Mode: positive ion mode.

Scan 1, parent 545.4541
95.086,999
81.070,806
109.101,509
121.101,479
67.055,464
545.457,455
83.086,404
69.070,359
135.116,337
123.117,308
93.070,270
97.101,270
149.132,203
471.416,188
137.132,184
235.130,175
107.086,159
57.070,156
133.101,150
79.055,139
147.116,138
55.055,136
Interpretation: Best ion formula, uncertain: C35H61O4+. tR 25.3 min.
Annotated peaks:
  m/z 55.055 C4H7+
  m/z 57.070 C4H9+
  m/z 67.055 C5H7+
  m/z 69.070 C5H9+
  m/z 79.055 C6H7+
  m/z 81.070 C6H9+
  m/z 83.086 C6H11+
  m/z 93.070 C7H9+
  m/z 95.086 C7H11+
  m/z 97.101 C7H13+
  m/z 107.086 C8H11+
  m/z 109.101 C8H13+
  m/z 121.101 C9H13+
  m/z 123.117 C9H15+
  m/z 133.101 C10H13+
  m/z 135.116 C10H15+
  m/z 137.132 C10H17+
  m/z 147.116 C11H15+
  m/z 149.132 C11H17+
  m/z 545.457 precursor

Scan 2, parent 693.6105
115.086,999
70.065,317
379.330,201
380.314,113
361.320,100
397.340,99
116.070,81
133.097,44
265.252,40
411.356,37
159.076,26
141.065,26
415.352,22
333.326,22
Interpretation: Ion C42H81N2O5+, likely [M+H]+ of C42H80N2O5; structure open. Class: Carboxylic acids and derivatives. tR 25.4 min.
Candidates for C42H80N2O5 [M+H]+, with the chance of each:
  CCCCCCCCCCCCCCCC(CC(=O)NC(CCCN)C(=O)O)OC(=O)CCCCCCCCCC1CC1CCCCCC 0.24
  CCCCCCCCCC=CCCCCCCCC(=O)OC(CCCCCCCCC)CCCCCCCC(=O)NC(CCCN)C(=O)O 0.03
  CCCCCCCCC=CCCCCCCCCC(=O)OC(CCCCCCCCCCCCCCC)CC(=O)NC(CCCN)C(=O)O (in silico) 0.03
  none of these 0.70
Annotated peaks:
  m/z 70.065 C4H8N+
  m/z 115.086 C5H11N2O+
  m/z 116.070 C5H10NO2+
  m/z 133.097 C5H13N2O2+
  m/z 265.252 C18H33O+
  m/z 379.330 C23H43N2O2+

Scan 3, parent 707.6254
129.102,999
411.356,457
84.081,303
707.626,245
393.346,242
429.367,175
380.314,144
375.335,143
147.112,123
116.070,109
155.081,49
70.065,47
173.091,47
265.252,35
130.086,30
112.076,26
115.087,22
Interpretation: Best ion formula, uncertain: C43H83N2O5+. tR 25.4 min.
Annotated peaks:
  m/z 70.065 C4H8N+
  m/z 84.081 C5H10N+
  m/z 116.070 C5H10NO2+
  m/z 129.102 C6H13N2O+
  m/z 147.112 C6H15N2O2+
  m/z 155.081 C7H11N2O2+
  m/z 173.091 C7H13N2O3+
  m/z 375.335 C24H43N2O+
  m/z 380.314 C23H42NO3+
  m/z 393.346 C24H45N2O2+
  m/z 411.356 C24H47N2O3+
  m/z 429.367 C24H49N2O4+
  m/z 707.626 precursor

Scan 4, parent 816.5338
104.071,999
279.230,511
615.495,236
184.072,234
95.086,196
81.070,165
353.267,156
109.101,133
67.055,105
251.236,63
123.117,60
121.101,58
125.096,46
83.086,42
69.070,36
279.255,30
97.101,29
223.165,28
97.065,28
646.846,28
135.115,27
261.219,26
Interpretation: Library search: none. No confident formula. Low-mass fragments fit 123.117 C9H15+, 121.101 C9H13+, 109.101 C8H13+, 104.071 C4H10NO2+, 95.086 C7H11+, 81.070 C6H9+, 67.055 C5H7+. tR 25.4 min.

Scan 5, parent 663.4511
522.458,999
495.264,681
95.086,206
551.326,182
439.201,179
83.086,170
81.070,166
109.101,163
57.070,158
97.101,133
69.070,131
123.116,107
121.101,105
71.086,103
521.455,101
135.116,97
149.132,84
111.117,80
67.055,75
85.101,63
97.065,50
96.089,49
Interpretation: Composition C42H64O4P+; not identified further. tR 25.4 min.
Annotated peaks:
  m/z 57.070 C4H9+
  m/z 67.055 C5H7+
  m/z 69.070 C5H9+
  m/z 71.086 C5H11+
  m/z 81.070 C6H9+
  m/z 83.086 C6H11+
  m/z 85.101 C6H13+
  m/z 95.086 C7H11+
  m/z 97.065 C6H9O+
  m/z 97.101 C7H13+
  m/z 109.101 C8H13+
  m/z 111.117 C8H15+
  m/z 121.101 C9H13+
  m/z 123.116 C9H15+
  m/z 135.116 C10H15+
  m/z 149.132 C11H17+
  m/z 495.264 C30H40O4P+
  m/z 551.326 C34H48O4P+

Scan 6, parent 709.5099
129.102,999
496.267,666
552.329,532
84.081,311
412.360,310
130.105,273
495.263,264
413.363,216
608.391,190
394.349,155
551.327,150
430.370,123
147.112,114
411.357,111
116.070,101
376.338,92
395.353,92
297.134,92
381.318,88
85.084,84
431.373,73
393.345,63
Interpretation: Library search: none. No confident formula. Low-mass fragments fit 129.102 C6H13N2O+, 116.070 C5H10NO2+, 84.081 C5H10N+. tR 25.4 min.

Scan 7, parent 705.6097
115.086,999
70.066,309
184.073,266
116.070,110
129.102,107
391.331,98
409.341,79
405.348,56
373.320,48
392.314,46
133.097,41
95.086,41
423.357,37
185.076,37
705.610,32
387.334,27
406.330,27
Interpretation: Tentatively CCCCCCCC=CCC=CCCCCCCCCCCCCCC(=O)OC(CCCCC)CCCCCC(=O)NC(CCCN)C(=O)O or a related isomer (C43H80N2O5, [M+H]+). tR 25.4 min.
Annotated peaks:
  m/z 70.066 C4H8N+
  m/z 95.086 C7H11+
  m/z 115.086 C5H11N2O+
  m/z 116.070 C5H10NO2+
  m/z 129.102 C6H13N2O+
  m/z 133.097 C5H13N2O2+
  m/z 184.073 C9H12O4+•
  m/z 373.320 C24H41N2O+
  m/z 391.331 C24H43N2O2+
  m/z 392.314 C24H42NO3+
  m/z 405.348 C25H45N2O2+
  m/z 409.341 C24H45N2O3+
  m/z 705.610 precursor

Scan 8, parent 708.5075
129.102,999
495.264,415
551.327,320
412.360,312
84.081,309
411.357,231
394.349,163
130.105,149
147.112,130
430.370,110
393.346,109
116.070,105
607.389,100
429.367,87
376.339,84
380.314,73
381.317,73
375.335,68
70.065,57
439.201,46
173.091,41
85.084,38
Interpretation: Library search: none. No confident formula. Low-mass fragments fit 147.112 C6H15N2O2+, 129.102 C6H13N2O+, 116.070 C5H10NO2+, 84.081 C5H10N+, 70.065 C4H8N+. tR 25.5 min.

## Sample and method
Source: Cellulophaga lytica
Acquired on: Q Exactive Plus
Preparation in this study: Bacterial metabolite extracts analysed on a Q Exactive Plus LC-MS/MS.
Material: bacterial metabolite extract
Setting: Wadden Sea isolate
Project: microbeMASST submission MPI Bremen
